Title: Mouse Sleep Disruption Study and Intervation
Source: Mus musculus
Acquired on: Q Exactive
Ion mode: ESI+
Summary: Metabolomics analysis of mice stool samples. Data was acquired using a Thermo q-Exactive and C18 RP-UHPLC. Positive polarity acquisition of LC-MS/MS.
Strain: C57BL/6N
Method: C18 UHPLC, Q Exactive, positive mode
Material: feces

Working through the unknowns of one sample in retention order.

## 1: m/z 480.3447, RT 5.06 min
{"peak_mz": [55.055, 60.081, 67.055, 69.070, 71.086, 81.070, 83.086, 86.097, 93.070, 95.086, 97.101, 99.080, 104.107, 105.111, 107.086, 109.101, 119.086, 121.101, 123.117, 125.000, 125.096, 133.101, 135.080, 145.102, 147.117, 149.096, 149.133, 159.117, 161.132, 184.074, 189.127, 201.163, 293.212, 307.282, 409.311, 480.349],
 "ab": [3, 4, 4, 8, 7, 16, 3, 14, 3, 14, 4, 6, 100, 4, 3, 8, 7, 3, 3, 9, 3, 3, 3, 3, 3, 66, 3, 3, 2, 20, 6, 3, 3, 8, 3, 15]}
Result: Probably LPC O-16:1, C24H50NO6P, as [M+H]+.
Assigned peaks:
- m/z 480.349 C24H51NO6P+ precursor
- m/z 189.127 C13H17O+
- m/z 184.074 C5H15NO4P+
- m/z 149.096 C10H13O+
- m/z 125.000 C2H6O4P+
- m/z 119.086 C9H11+
- m/z 109.101 C8H13+
- m/z 104.107 C5H14NO+
- m/z 99.080 C6H11O+
- m/z 95.086 C7H11+
- m/z 86.097 C5H12N+
- m/z 81.070 C6H9+
- m/z 71.086 C5H11+
- m/z 69.070 C5H9+

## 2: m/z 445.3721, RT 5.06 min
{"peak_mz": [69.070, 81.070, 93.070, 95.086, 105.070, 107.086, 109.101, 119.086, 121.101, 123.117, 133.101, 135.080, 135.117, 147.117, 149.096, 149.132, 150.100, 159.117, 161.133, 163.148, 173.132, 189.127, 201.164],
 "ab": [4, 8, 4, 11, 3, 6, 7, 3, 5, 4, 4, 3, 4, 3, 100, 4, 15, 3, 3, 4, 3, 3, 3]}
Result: Formula candidates: C26H53O3S+ 0.21. Small ions: 121.101 C9H13+, 109.101 C8H13+, 107.086 C8H11+, 95.086 C7H11+, 81.070 C6H9+.

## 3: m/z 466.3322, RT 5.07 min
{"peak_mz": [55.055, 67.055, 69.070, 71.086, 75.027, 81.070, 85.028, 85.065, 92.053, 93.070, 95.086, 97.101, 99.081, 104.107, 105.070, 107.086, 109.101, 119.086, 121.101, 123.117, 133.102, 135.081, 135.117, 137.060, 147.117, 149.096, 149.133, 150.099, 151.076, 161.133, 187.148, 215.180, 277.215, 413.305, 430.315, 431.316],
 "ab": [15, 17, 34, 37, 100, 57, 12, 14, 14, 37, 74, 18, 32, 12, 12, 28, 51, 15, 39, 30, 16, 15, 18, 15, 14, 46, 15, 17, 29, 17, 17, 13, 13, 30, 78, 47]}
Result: Best ion formula, uncertain: C23H49NO6P+. A better scan would help confirm this.
Assigned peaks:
- m/z 215.180 C16H23+
- m/z 187.148 C14H19+
- m/z 161.133 C12H17+
- m/z 151.076 C9H11O2+
- m/z 149.133 C11H17+
- m/z 149.096 C10H13O+
- m/z 147.117 C11H15+
- m/z 137.060 C8H9O2+
- m/z 135.117 C10H15+
- m/z 135.081 C9H11O+
- m/z 133.102 C10H13+
- m/z 123.117 C9H15+
- m/z 121.101 C9H13+
- m/z 119.086 C9H11+
- m/z 109.101 C8H13+
- m/z 107.086 C8H11+
- m/z 105.070 C8H9+
- m/z 104.107 C5H14NO+
- m/z 99.081 C6H11O+
- m/z 97.101 C7H13+
- m/z 95.086 C7H11+
- m/z 93.070 C7H9+
- m/z 85.065 C5H9O+
- m/z 85.028 C4H5O2+
- m/z 81.070 C6H9+
- m/z 71.086 C5H11+
- m/z 69.070 C5H9+
- m/z 67.055 C5H7+
- m/z 55.055 C4H7+

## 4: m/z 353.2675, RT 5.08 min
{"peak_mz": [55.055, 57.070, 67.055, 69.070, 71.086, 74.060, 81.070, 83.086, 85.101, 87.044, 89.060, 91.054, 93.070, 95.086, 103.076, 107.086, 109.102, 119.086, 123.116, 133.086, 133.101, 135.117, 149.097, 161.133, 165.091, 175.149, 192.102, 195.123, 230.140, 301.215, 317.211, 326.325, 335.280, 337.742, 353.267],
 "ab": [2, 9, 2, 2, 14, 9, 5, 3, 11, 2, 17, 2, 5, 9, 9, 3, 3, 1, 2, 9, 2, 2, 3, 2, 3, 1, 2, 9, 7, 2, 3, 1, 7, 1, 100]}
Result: Best ion formula, uncertain: C19H38NaO4+. A better scan would help confirm this.
Assigned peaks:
- m/z 353.267 C19H38NaO4+ precursor
- m/z 175.149 C13H19+
- m/z 161.133 C12H17+
- m/z 149.097 C10H13O+
- m/z 135.117 C10H15+
- m/z 133.101 C10H13+
- m/z 123.116 C9H15+
- m/z 119.086 C9H11+
- m/z 109.102 C8H13+
- m/z 107.086 C8H11+
- m/z 103.076 C5H11O2+
- m/z 95.086 C7H11+
- m/z 93.070 C7H9+
- m/z 91.054 C7H7+
- m/z 87.044 C4H7O2+
- m/z 85.101 C6H13+
- m/z 83.086 C6H11+
- m/z 81.070 C6H9+
- m/z 71.086 C5H11+
- m/z 69.070 C5H9+
- m/z 67.055 C5H7+
- m/z 57.070 C4H9+
- m/z 55.055 C4H7+

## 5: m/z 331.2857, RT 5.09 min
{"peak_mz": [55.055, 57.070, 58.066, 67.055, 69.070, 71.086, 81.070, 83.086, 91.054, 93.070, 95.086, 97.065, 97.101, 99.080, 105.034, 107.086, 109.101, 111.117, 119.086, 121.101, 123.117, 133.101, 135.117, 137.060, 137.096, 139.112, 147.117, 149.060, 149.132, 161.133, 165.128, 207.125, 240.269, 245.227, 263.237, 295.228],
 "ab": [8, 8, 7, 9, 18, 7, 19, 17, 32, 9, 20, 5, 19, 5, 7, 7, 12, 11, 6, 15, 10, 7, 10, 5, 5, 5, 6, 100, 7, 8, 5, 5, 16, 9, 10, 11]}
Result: Likely formula C19H38O4 ([M+H]+, ion C19H39O4+).
Assigned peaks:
- m/z 263.237 C18H31O+
- m/z 245.227 C18H29+
- m/z 165.128 C11H17O+
- m/z 161.133 C12H17+
- m/z 149.132 C11H17+
- m/z 147.117 C11H15+
- m/z 139.112 C9H15O+
- m/z 137.096 C9H13O+
- m/z 135.117 C10H15+
- m/z 133.101 C10H13+
- m/z 123.117 C9H15+
- m/z 121.101 C9H13+
- m/z 119.086 C9H11+
- m/z 111.117 C8H15+
- m/z 109.101 C8H13+
- m/z 107.086 C8H11+
- m/z 99.080 C6H11O+
- m/z 97.101 C7H13+
- m/z 97.065 C6H9O+
- m/z 95.086 C7H11+
- m/z 93.070 C7H9+
- m/z 91.054 C7H7+
- m/z 83.086 C6H11+
- m/z 81.070 C6H9+
- m/z 71.086 C5H11+
- m/z 69.070 C5H9+
- m/z 67.055 C5H7+
- m/z 57.070 C4H9+
- m/z 55.055 C4H7+
Ranked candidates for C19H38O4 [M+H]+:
- methyl 9,18-dihydroxyoctadecanoate, COC(=O)CCCCCCCC(O)CCCCCCCCCO: 0.14
- methyl 10,18-dihydroxyoctadecanoate, COC(=O)CCCCCCCCC(O)CCCCCCCCO: 0.13
- methyl 9,10-dihydroxyoctadecanoate, CCCCCCCCC(O)C(O)CCCCCCCC(=O)OC: 0.04
- not listed: 0.69

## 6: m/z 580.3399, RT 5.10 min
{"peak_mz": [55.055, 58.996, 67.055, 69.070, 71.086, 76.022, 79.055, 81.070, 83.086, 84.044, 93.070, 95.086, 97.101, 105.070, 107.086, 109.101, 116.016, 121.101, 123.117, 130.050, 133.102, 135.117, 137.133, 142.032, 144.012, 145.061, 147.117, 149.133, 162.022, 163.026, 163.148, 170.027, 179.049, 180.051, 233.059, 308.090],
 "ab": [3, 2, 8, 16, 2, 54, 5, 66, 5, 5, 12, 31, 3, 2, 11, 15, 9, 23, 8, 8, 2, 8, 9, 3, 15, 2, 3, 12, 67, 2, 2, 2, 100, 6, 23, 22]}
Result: Best ion formula, uncertain: C30H50N3O6S+.
Assigned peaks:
- m/z 308.090 C10H18N3O6S+
- m/z 162.022 C5H8NO3S+
- m/z 149.133 C11H17+
- m/z 144.012 C5H6NO2S+
- m/z 137.133 C10H17+
- m/z 135.117 C10H15+
- m/z 130.050 C5H8NO3+
- m/z 123.117 C9H15+
- m/z 121.101 C9H13+
- m/z 116.016 C4H6NOS+
- m/z 109.101 C8H13+
- m/z 107.086 C8H11+
- m/z 95.086 C7H11+
- m/z 93.070 C7H9+
- m/z 84.044 C4H6NO+
- m/z 83.086 C6H11+
- m/z 81.070 C6H9+
- m/z 79.055 C6H7+
- m/z 76.022 C2H6NS+
- m/z 69.070 C5H9+
- m/z 67.055 C5H7+

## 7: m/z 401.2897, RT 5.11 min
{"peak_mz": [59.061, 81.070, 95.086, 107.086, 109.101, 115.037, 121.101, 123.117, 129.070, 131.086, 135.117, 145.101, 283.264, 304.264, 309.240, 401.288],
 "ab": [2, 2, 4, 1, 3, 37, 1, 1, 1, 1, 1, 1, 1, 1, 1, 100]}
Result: Likely formula C20H42O6 ([M+Na]+, ion C20H42NaO6+).
Assigned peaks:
- m/z 401.288 C20H42NaO6+ precursor
- m/z 115.037 C3H8NaO3+
- m/z 109.101 C8H13+
- m/z 95.086 C7H11+
- m/z 81.070 C6H9+

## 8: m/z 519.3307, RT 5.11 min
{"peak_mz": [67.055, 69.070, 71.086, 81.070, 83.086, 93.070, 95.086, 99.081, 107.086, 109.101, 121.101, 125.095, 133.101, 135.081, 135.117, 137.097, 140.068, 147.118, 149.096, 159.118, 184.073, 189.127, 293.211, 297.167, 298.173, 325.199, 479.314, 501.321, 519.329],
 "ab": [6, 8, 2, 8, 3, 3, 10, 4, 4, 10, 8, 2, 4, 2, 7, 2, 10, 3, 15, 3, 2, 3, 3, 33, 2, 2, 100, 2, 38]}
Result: Small ions: 149.096 C10H13O+, 135.117 C10H15+, 121.101 C9H13+, 109.101 C8H13+, 95.086 C7H11+, 81.070 C6H9+, 69.070 C5H9+, 67.055 C5H7+.
